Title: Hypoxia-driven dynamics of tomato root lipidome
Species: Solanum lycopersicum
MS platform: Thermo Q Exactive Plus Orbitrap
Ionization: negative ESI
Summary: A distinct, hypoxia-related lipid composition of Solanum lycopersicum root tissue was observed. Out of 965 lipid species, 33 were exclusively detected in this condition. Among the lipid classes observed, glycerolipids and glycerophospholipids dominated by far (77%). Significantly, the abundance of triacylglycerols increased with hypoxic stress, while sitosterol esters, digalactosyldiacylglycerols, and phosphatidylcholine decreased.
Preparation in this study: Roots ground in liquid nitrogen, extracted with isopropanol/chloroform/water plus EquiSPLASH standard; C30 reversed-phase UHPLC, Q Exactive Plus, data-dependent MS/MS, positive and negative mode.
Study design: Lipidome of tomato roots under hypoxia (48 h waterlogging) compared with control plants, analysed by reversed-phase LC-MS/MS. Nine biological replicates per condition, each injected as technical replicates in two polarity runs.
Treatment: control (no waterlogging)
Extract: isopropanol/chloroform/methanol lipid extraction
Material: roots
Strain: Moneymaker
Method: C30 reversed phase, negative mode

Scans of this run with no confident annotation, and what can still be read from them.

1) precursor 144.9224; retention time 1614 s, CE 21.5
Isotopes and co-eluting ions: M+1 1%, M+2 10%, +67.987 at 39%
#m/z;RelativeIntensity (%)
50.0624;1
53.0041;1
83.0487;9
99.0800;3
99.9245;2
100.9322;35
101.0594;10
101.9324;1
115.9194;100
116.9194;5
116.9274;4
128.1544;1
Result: Reads as inorganic or metal-containing ion. (p = 0.80)

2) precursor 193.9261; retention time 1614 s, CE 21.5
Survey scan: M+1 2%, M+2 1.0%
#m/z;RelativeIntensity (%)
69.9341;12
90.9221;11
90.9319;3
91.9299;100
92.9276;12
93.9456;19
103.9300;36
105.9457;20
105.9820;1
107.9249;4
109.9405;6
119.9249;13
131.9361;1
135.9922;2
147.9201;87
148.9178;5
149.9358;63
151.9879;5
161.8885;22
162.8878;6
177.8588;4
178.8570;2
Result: Reads as inorganic or metal-containing ion. (p = 0.80)

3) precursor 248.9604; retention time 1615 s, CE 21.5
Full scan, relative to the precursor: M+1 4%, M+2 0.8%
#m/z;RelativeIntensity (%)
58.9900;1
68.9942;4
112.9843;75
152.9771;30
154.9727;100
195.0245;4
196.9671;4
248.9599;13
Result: Reads as inorganic or metal-containing ion. (p = 0.80)

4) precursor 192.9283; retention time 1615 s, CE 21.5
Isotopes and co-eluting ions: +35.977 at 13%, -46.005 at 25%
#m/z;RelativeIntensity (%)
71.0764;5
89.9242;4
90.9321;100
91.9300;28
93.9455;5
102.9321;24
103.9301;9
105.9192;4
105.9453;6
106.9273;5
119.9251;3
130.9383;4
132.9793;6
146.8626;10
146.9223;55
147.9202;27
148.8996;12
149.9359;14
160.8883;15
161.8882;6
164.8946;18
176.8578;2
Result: Reads as inorganic or metal-containing ion. (p = 0.80)

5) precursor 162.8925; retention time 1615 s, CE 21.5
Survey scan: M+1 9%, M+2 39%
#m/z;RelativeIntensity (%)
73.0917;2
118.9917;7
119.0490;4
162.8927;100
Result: Reads as inorganic or metal-containing ion. This scan alone may not settle the call. (p = 0.78)

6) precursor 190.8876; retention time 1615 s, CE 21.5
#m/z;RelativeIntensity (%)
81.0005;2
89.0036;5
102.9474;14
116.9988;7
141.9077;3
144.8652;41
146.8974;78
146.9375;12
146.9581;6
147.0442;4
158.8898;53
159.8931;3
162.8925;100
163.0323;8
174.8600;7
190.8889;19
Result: Reads as inorganic or metal-containing ion. (p = 0.80) The spectrum may be mixed.

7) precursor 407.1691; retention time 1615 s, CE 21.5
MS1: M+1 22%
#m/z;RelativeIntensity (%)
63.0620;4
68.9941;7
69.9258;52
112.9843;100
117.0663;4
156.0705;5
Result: Composition C19H26F3O6-; not identified further. This ion alone may not settle the call.

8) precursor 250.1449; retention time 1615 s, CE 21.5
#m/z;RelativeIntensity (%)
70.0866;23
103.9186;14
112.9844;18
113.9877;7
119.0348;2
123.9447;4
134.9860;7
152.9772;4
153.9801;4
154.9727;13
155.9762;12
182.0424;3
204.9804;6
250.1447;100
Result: Reads as inorganic or metal-containing ion. This scan alone may not settle the call. (p = 0.78) The spectrum may be mixed.
